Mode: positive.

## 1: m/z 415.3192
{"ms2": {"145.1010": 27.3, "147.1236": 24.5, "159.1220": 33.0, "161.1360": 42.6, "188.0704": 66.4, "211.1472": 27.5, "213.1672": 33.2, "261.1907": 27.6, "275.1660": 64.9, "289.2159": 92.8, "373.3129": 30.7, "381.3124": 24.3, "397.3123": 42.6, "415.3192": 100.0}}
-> Ion formula C27H43O3+; adduct and structure open. Some main peaks are unassigned, so the spectrum may be mixed. Eluted at 6.7 min.

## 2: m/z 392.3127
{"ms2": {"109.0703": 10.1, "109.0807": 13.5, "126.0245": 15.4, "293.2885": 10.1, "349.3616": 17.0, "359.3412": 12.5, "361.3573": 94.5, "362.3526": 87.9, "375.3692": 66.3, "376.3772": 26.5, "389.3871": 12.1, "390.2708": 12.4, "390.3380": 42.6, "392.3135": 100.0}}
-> Ion formula probably C22H43NNaO3+. Some main peaks are unassigned, so the spectrum may be mixed. Eluted at 6.8 min.

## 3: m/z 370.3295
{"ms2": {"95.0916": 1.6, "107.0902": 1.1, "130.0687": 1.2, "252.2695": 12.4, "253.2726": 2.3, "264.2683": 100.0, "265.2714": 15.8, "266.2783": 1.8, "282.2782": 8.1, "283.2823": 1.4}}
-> Tentatively the lipid Cer 22:1;O2 (C22H43NO3, [M+H]+). Estimated probability 0.65. Eluted at 6.8 min.
Peaks: 252.2695 C17H34N+ | 264.2683 C18H34N+ | 282.2782 C18H36NO+ loss of C4H8O2

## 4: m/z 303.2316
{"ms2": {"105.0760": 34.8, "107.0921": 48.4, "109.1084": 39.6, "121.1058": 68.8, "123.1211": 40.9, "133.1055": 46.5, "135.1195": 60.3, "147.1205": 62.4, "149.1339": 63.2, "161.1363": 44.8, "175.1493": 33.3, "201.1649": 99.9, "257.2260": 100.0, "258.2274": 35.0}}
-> Ion formula C20H31O2+; adduct and structure open. Some main peaks are unassigned, so the spectrum may be mixed. Eluted at 6.9 min.

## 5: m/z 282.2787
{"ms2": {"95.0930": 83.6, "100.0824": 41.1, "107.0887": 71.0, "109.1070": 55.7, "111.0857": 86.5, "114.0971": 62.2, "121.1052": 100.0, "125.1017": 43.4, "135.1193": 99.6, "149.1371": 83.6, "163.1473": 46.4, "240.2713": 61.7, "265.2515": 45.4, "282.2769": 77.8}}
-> Ion formula C18H36NO+; adduct and structure open. Some main peaks are unassigned, so the spectrum may be mixed. Eluted at 7.2 min.

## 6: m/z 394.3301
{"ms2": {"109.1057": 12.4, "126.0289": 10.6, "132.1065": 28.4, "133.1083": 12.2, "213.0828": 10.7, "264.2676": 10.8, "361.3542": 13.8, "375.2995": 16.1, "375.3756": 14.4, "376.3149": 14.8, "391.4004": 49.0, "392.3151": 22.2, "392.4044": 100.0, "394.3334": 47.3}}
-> Ion formula probably C24H44NO3+. Eluted at 7.3 min.

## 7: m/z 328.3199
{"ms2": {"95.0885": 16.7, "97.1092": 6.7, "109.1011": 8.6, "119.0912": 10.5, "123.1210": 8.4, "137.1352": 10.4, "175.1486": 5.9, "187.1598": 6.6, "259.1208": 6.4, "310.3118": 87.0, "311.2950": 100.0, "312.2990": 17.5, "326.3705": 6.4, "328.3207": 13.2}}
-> [M+H]+ of C20H41NO2; a weak lead is NAE 18:0, CCCCCCCCCCCCCCCCCC(=O)NCCO or something close to it. Estimated probability 0.56. Eluted at 7.3 min.
Peaks: 109.1011 C8H13+ | 175.1486 C13H19+ | 310.3118 C20H40NO+ loss of H2O | 311.2950 C20H39O2+ loss of NH3 | 328.3207 precursor
Possible structures for C20H41NO2 [M+H]+ (probability): NAE 18:0, CCCCCCCCCCCCCCCCCC(=O)NCCO 0.56 | not listed 0.44

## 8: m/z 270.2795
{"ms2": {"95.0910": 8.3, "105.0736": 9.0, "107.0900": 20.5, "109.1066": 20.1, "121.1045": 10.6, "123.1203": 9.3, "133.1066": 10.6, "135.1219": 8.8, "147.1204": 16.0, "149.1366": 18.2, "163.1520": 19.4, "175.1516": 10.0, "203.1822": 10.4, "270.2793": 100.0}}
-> Ion formula probably C17H36NO+. This scan alone may not settle the call. Some main peaks are unassigned, so the spectrum may be mixed. Eluted at 7.4 min.

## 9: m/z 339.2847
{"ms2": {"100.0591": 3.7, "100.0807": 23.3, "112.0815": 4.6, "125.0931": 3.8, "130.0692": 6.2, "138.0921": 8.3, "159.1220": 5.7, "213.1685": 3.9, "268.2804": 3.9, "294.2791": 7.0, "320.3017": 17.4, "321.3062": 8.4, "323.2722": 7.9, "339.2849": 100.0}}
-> Low-mass fragments fit 138.0921 C8H12NO+. Eluted at 7.4 min.

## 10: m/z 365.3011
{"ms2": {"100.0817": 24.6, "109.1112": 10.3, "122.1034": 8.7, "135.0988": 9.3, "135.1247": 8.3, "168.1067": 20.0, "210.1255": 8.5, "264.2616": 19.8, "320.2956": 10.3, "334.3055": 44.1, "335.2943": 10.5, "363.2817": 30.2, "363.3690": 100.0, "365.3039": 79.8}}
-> Not annotated. Eluted at 7.5 min.

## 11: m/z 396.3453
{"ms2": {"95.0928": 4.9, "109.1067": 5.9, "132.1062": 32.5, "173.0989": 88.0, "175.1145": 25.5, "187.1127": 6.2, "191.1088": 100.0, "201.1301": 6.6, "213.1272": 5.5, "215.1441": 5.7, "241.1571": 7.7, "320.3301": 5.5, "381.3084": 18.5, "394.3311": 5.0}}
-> Ion formula C24H46NO3+; adduct and structure open. This scan alone may not settle the call. Some main peaks are unassigned, so the spectrum may be mixed. Eluted at 7.6 min.

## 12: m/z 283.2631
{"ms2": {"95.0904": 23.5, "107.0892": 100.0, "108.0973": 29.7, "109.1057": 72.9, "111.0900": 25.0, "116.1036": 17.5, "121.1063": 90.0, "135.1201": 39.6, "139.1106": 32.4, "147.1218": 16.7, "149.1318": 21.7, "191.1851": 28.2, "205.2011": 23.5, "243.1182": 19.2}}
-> Ion formula probably C18H35O2+. Some main peaks are unassigned, so the spectrum may be mixed. Eluted at 7.6 min.

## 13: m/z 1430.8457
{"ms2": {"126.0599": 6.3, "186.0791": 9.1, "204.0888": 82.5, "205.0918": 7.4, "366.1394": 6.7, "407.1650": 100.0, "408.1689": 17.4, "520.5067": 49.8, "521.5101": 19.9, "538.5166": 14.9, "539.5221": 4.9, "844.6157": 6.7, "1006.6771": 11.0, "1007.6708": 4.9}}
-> [M+H]+ of C68H123N3O28; a weak lead is i-Forssman d18:1/16:0, CCCCCCCCCCCCCC=CC(O)C(COC1OC(CO)C(OC2OC(CO)C(O)C(OC3OC(CO)C(O)C(OC4OC(CO)C(O)C(OC5OC(CO)C(O)C(O)C5NC(C)=O)C4NC(C)=O)C3O)C2O)C(O)C1O)NC(=O)CCCCCCCCCCCCCCC or something close to it. Likely class: Sphingolipids. Estimated probability 0.52. Eluted at 7.7 min.
Peaks: 204.0888 C11H12N2O2+• | 366.1394 C14H24NO10+
Possible structures for C68H123N3O28 [M+H]+ (probability): Forssman d18:1/16:0, CCCCCCCCCCCCCC=CC(O)C(COC1OC(CO)C(OC2OC(CO)C(OC3OC(CO)C(O)C(OC4OC(CO)C(O)C(OC5OC(CO)C(O)C(O)C5NC(C)=O)C4NC(C)=O)C3O)C(O)C2O)C(O)C1O)NC(=O)CCCCCCCCCCCCCCC 0.19 | i-Forssman d18:1/16:0, CCCCCCCCCCCCCC=CC(O)C(COC1OC(CO)C(OC2OC(CO)C(O)C(OC3OC(CO)C(O)C(OC4OC(CO)C(O)C(OC5OC(CO)C(O)C(O)C5NC(C)=O)C4NC(C)=O)C3O)C2O)C(O)C1O)NC(=O)CCCCCCCCCCCCCCC 0.17 | CCCCCCCCCCCCCC=CC(O)C(COC1OC(CO)C(OC2OC(CO)C(OC3OC(CO)C(O)C(OC4OC(COC5OC(CO)C(O)C(O)C5NC(C)=O)C(O)C(O)C4NC(C)=O)C3O)C(O)C2O)C(O)C1O)NC(=O)CCCCCCCCCCCCCCC 0.04 | not listed 0.60

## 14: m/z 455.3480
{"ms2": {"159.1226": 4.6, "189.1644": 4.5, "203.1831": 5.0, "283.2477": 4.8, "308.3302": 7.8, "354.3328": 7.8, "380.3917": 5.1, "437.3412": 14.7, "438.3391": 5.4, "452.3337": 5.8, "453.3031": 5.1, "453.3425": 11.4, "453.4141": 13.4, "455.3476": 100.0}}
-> Precursor loses H2O to 437.3412. Eluted at 7.7 min.

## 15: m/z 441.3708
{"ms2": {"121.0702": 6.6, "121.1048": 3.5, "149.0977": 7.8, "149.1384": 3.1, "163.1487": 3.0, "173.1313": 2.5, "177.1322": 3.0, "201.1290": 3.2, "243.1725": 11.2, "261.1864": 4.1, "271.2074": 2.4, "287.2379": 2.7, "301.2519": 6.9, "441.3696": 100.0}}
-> Ion formula probably C30H49O2+. This scan alone may not settle the call. Eluted at 7.9 min.

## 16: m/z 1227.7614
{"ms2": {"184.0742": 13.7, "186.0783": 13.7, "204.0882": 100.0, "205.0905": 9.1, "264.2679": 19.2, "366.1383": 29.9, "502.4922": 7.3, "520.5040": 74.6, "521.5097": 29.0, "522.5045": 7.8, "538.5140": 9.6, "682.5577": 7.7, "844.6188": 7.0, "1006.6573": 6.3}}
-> [M+H]+ of C60H110N2O23; a weak lead is CCCCCCCCCCCCCC=CC(O)C(COC1OC(CO)C(OC2OC(COC3OC(CO)C(O)C(O)C3NC(C)=O)C(O)C(OC3OC(CO)C(O)C(O)C3O)C2O)C(O)C1O)NC(=O)CCCCCCCCCCCCCCC or something close to it. Likely class: Sphingolipids. Estimated probability 0.52. Eluted at 7.9 min.
Peaks: 184.0742 C9H12O4+• | 186.0783 C11H10N2O+• | 204.0882 C8H14NO5+ | 264.2679 C18H34N+ | 366.1383 C14H24NO10+ | 844.6188 C46H86NO12+ | 1006.6573 C48H96NO20+

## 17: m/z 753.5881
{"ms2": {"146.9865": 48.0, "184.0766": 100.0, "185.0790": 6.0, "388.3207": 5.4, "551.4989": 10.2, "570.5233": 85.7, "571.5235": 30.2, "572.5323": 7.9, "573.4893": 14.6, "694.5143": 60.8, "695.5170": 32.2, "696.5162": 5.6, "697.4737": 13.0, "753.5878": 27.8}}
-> Ion formula probably C41H83N2NaO6P+. Likely class: Sphingolipids. Estimated probability 0.81. Eluted at 7.9 min.
Peaks: 184.0766 C12H10NO+ | 694.5143 C38H74NNaO6P+ loss of C3H9N | 753.5878 precursor

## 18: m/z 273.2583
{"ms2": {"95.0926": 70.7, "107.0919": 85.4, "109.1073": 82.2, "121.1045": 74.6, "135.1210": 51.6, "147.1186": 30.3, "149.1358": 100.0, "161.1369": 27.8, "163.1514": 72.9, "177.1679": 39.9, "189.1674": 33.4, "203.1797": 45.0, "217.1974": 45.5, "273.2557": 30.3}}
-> Ion formula probably C20H33+. Some main peaks are unassigned, so the spectrum may be mixed. Eluted at 8.0 min.

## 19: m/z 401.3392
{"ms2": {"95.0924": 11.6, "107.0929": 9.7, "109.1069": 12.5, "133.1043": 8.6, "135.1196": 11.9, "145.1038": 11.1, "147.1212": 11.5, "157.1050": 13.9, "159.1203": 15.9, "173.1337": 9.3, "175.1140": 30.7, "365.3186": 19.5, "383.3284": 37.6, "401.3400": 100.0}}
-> Ion formula C27H45O2+; adduct and structure open. Eluted at 8.0 min.

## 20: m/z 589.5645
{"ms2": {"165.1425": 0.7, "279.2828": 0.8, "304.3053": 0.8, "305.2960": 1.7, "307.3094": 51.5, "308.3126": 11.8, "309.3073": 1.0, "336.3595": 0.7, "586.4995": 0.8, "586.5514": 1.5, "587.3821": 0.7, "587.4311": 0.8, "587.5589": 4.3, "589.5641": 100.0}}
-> Ion formula probably C38H73N2O2+. Estimated probability 0.55. Eluted at 8.1 min.
Peaks: 307.3094 C20H39N2+ | 589.5641 precursor
Possible structures for C38H72N2O2 [M+H]+ (probability): CCCCCCCCC=CCCCCCCCC(=O)N(C)N(C)C(=O)CCCCCCCC=CCCCCCCCC 0.07 | Ethylene dioleamide, CCCCCCCCC=CCCCCCCCC(=O)NCCNC(=O)CCCCCCCC=CCCCCCCCC 0.04 | N-[2-[[(E)-octadec-6-enoyl]amino]ethyl]octadec-6-enamide, CCCCCCCCCCCC=CCCCCC(=O)NCCNC(=O)CCCCC=CCCCCCCCCCCC 0.04 | N-[2-[[(E)-octadec-11-enoyl]amino]ethyl]octadec-11-enamide, CCCCCCC=CCCCCCCCCCC(=O)NCCNC(=O)CCCCCCCCCC=CCCCCCC 0.03 | not listed 0.82

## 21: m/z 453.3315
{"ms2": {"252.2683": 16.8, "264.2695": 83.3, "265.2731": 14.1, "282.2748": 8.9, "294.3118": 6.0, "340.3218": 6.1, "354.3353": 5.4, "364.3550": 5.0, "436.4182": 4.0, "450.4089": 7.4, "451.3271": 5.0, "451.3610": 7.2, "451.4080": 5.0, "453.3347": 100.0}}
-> Formula candidates: C25H45N2O5+ (score 0.13, explains 47%). Eluted at 8.1 min.

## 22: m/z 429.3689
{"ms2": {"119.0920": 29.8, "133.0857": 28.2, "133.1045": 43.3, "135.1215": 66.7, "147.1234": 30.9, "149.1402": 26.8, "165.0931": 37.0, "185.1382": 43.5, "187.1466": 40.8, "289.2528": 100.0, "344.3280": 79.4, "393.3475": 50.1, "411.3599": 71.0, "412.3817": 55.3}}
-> Precursor loses H2O to 411.3599, 2 H2O to 393.3475. Low-mass fragments fit 149.1402 C5H17N4O+, 147.1234 C5H15N4O+. Formula candidates: C24H49N2O4+ (score 0.38, explains 28%). Eluted at 8.2 min.

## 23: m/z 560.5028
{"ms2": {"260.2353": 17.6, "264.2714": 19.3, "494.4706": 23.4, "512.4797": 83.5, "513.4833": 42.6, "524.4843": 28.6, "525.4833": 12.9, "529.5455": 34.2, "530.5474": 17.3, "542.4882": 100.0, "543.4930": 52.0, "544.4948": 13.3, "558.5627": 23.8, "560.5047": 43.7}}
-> Ion formula probably C36H66NO3+. Eluted at 8.3 min.

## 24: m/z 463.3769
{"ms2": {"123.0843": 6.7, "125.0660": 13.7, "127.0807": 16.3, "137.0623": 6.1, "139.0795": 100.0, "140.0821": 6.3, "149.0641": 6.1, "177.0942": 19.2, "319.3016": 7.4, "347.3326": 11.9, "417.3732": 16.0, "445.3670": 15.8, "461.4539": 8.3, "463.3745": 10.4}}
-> Ion formula probably C29H51O4+. Some main peaks are unassigned, so the spectrum may be mixed. Eluted at 8.4 min.

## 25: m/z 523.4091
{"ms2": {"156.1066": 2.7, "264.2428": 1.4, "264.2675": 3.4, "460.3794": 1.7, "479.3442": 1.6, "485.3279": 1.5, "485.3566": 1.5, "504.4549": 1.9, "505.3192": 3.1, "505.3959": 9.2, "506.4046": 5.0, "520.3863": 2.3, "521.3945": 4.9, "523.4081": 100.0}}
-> Ion formula probably C30H55N2O5+. Eluted at 8.5 min.

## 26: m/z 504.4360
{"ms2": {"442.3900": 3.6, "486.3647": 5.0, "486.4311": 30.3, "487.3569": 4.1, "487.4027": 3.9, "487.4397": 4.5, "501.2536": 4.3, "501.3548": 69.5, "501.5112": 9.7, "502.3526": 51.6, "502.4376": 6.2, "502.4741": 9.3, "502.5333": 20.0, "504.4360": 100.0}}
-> Ion formula C30H59NNaO3+; adduct and structure open. This ion alone may not settle the call. Eluted at 8.5 min.

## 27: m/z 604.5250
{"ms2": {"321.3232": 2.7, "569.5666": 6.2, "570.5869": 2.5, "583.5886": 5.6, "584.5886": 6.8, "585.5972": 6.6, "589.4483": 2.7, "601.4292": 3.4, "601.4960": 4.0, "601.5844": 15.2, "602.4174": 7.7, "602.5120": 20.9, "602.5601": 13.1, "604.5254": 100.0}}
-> Ion formula C36H71NNaO4+; adduct and structure open. This ion alone may not settle the call. Eluted at 8.6 min.

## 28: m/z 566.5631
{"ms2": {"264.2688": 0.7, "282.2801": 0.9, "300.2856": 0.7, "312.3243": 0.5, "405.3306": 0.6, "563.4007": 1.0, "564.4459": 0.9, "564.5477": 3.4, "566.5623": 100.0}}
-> Formula candidates: C40H72N+ (score 0.41, explains 34%). Eluted at 8.7 min.

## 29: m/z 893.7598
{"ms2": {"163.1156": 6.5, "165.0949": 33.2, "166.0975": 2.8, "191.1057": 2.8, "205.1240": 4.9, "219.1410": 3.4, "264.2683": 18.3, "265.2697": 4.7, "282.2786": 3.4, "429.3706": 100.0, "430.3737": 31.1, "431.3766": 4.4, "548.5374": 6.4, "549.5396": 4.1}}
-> Ion formula probably C58H101O6+. This ion alone may not settle the call. Estimated probability 0.74. Eluted at 8.8 min.
Peaks: 205.1240 C13H17O2+ | 429.3706 C29H49O2+ | 549.5396 C40H69+

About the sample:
Source given for the study: animalia
Instrument: maXis
Preparation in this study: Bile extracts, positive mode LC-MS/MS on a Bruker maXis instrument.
Material: bile
Method: positive mode LC-MS/MS, maXis
Data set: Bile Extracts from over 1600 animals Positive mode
